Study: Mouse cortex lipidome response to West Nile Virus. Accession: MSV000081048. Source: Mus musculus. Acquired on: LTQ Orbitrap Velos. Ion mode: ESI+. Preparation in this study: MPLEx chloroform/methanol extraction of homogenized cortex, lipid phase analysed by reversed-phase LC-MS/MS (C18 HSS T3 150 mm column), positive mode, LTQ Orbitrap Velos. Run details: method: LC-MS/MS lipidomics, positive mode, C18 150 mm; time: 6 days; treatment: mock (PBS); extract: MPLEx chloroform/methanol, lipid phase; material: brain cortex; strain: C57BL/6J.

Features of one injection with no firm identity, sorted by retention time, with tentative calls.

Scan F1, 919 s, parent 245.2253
245.2257/100 [C18H29+ precursor] 203.1788/1 [C15H23+ loss of C3H6] 189.1632/3 [C14H21+ loss of C4H8] 182.0721/10 181.0643/4 175.1476/5 [C13H19+ loss of C5H10] 163.1477/3 [C12H19+ loss of C6H10] 161.1320/7 [C12H17+ loss of C6H12] 149.1321/2 [C11H17+ loss of C7H12] 147.1165/6 [C11H15+ loss of C7H14] 135.1164/2 [C10H15+ loss of C8H14] 133.1009/6 [C10H13+ loss of C8H16] 121.1009/2 [C9H13+ loss of C9H16] 119.0852/3 [C9H11+ loss of C9H18] 109.1010/1 [C8H13+ loss of C10H16] 107.0853/1 [C8H11+ loss of C10H18] 105.0697/1 [C8H9+ loss of C10H20] 95.0853/1 [C7H11+ loss of C11H18]
What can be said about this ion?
Ion formula probably C18H29+.
Chance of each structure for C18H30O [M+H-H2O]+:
octadeca-7,9,12,15-tetraen-6-ol, CCC=CCC=CCC=CC=CC(O)CCCCC (9%)
octadeca-3,6,10,12-tetraen-9-ol, CCC=CCC=CCC(O)C=CC=CCCCCC (8%)
other (83%)

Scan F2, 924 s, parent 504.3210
487.2952/20 [C29H44O4P+ loss of NH3] 431.2328/65 [C25H36O4P+ loss of C4H11N] 375.1704/100 [C21H28O4P+ loss of C8H19N] 319.1093/7 [C17H20O4P+ loss of C12H27N]
Which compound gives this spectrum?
Ion formula probably C29H47NO4P+.
Chance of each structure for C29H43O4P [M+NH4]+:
CC(C)(C)c1cc2c(c(C(C)(C)C)c1)OP(=O)(O)Oc1c(cc(C(C)(C)C)cc1C(C)(C)C)C2 (47%)
other (53%)

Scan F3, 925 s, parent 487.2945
431.2332/13 [C25H36O4P+ loss of C4H8] 375.1707/100 [C21H28O4P+ loss of C8H16] 319.1084/21 [C17H20O4P+ loss of C12H24]
What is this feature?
Tentatively CC(C)(C)c1cc2c(c(C(C)(C)C)c1)OP(=O)(O)Oc1c(cc(C(C)(C)C)cc1C(C)(C)C)C2 (C29H43O4P, [M+H]+).
Chance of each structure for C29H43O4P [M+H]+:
CC(C)(C)c1cc2c(c(C(C)(C)C)c1)OP(=O)(O)Oc1c(cc(C(C)(C)C)cc1C(C)(C)C)C2 (54%)
CC(C)(C)c1ccc2c(C(C)(C)C)c1Cc1c(C(C)(C)C)ccc(c1C(C)(C)C)OP(=O)(O)O2 (4%)
COP1(=O)Oc2c(cc(C(C)(C)C)cc2C(C)(C)C)-c2cc(C(C)(C)C)cc(C(C)(C)C)c2O1 (4%)
CC(C)(C)c1cc2c(c(C(C)(C)C)c1)Cc1c(cc(C(C)(C)C)cc1C(C)(C)C)OP(=O)(O)O2 (4%)
other (34%)

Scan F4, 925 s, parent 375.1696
375.1709/55 [C21H28O4P+ precursor] 319.1086/100 [C17H20O4P+ loss of C4H8] 263.0461/49 [C13H12O4P+ loss of C8H16]
Best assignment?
Ion formula probably C21H28O4P+. May be an in-source fragment.

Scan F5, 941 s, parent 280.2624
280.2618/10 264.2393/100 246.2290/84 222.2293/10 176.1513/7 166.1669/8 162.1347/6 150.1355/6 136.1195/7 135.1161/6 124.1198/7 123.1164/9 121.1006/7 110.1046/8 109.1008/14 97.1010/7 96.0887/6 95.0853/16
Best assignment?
The ion is C18H34NO+. A better scan would help confirm this. Much of the strong signal is not assigned to this ion.

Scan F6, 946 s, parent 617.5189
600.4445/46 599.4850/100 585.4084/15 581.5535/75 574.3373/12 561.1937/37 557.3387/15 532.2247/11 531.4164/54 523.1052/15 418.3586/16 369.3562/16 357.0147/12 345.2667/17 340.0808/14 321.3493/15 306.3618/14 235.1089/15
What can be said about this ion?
The ion is C36H70N2NaO4+. This ion alone may not settle the call.

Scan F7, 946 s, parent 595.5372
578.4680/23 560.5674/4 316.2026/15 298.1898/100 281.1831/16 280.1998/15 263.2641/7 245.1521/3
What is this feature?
The ion is C36H71N2O4+. A better scan would help confirm this.

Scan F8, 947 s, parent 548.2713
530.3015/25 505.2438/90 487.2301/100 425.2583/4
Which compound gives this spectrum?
The ion is C27H44NNaO7P+. A better scan would help confirm this. Much of the strong signal is not assigned to this ion.
